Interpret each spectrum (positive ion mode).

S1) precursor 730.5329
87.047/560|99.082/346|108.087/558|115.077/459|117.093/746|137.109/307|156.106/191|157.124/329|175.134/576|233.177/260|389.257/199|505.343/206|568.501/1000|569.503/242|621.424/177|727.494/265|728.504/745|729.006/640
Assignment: Small ions: 137.109 C8H13N2+, 117.093 C6H13O2+, 99.082 C6H11O+. Formula: undetermined. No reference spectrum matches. Eluted at 561 s.

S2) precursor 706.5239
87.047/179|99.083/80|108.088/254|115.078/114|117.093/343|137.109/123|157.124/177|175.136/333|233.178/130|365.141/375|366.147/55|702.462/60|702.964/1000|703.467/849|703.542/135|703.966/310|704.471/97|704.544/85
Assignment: Small ions: 137.109 C8H13N2+, 99.083 C6H11O+. Formula: undetermined. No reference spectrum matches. Eluted at 545 s.

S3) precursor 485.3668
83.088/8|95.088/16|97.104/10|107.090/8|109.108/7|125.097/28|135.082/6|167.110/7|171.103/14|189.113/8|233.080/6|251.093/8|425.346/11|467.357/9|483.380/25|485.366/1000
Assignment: Losses from the precursor: H2O to 467.357, C2H4O2 to 425.346. Small ions: 95.088 C7H11+. Formula: undetermined. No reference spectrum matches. Eluted at 517 s.

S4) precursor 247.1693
83.066/36|107.063/68|124.089/1000 = C6H10N3+|125.091/91|148.088/244 = C8H10N3+ loss of C4H9N3|165.113/107 = C8H13N4+ loss of C4H6N2
Assignment: Ion formula probably C12H19N6+. Eluted at 561 s.

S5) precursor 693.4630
115.077/43 = C6H11O2+|117.093/74 = C6H13O2+|175.136/27|209.082/25 = C11H13O4+|211.098/79 = C11H15O4+|227.132/44|337.107/26|389.256/43|437.222/109|447.298/47|483.375/33 = C28H51O6+|505.356/165|506.359/52|563.380/28|621.421/32|691.448/119|691.957/40|693.462/1000 = C37H66NaO10+ (precursor)
Assignment: Ion formula probably C37H66NaO10+. Eluted at 540 s.

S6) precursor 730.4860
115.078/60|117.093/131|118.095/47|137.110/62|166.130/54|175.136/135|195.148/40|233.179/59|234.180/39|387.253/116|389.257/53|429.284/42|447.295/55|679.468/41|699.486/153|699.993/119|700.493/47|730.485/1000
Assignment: Small ions: 117.093 C6H13O2+. Formula: undetermined. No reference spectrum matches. Eluted at 534 s.

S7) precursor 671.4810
125.098/157 = C8H13O+|153.093/128 = C9H13O2+|171.104/538 = C9H15O3+|189.114/364 = C9H17O4+|227.131/1000 = C12H19O4+|228.133/134|239.241/87 = C16H31O+|245.141/94 = C12H21O5+|313.276/104 = C19H37O3+|397.228/517 = C21H33O7+|398.230/160|415.235/500 = C21H35O8+|416.237/120|483.374/507 = C28H51O6+|484.377/243|653.465/235 = C37H65O9+ loss of H2O|654.469/93|669.453/271
Assignment: Ion formula probably C37H67O10+. Eluted at 541 s.

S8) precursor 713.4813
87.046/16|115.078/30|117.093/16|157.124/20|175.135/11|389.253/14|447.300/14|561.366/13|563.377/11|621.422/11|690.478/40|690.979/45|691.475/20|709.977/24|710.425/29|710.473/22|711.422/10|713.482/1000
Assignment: Small ions: 117.093 C6H13O2+, 87.046 C4H7O2+. Formula: undetermined. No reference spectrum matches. Eluted at 557 s.

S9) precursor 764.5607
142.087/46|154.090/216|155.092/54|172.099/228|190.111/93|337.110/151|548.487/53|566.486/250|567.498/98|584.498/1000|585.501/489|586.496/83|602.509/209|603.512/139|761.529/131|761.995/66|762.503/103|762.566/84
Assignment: Losses from the precursor: C6H10O5 to 602.509, C6H12O6 to 584.498. Formula: undetermined. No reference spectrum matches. Eluted at 529 s.

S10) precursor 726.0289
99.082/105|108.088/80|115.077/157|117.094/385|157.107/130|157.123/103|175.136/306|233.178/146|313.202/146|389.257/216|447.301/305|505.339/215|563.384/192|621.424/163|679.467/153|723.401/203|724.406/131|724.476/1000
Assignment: Small ions: 99.082 C6H11O+. Formula: undetermined. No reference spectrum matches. Eluted at 550 s.

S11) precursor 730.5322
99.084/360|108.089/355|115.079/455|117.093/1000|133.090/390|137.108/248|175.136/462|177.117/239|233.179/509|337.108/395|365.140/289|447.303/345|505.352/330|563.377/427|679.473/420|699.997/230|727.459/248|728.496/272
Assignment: Small ions: 137.108 C8H13N2+. Formula: undetermined. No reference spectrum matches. Eluted at 531 s.

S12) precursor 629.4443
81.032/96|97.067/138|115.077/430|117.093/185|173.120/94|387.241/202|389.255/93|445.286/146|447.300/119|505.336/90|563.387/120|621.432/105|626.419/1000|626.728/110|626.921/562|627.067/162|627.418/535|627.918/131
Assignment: Small ions: 117.093 C6H13O2+, 97.067 C6H9O+. Formula: undetermined. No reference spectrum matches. Eluted at 521 s.

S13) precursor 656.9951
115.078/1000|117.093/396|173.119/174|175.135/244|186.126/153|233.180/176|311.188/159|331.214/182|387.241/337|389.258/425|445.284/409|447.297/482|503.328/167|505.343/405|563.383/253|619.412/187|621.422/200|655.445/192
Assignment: Small ions: 117.093 C6H13O2+, 115.078 C6H11O2+. Formula: undetermined. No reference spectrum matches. Eluted at 529 s.

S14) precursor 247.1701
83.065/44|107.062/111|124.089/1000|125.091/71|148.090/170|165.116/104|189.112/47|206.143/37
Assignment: Ion formula probably C16H23O2+. Eluted at 516 s.

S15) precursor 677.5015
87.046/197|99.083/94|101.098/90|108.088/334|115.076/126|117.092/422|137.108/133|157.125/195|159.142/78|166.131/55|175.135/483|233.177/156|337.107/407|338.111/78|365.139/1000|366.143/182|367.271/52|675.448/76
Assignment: Small ions: 137.108 C8H13N2+, 101.098 C6H13O+, 99.083 C6H11O+, 87.046 C4H7O2+. Formula: undetermined. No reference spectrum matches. Eluted at 535 s.

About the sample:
Instrument: maXis
Study design: Test of swab sampling for the International Space Station project. Swabs were loaded at different dose levels and compared with transfer controls, plate blanks and pooled QC samples.
Material: swab
Dataset: International Space Station Swab Testing - Maxis
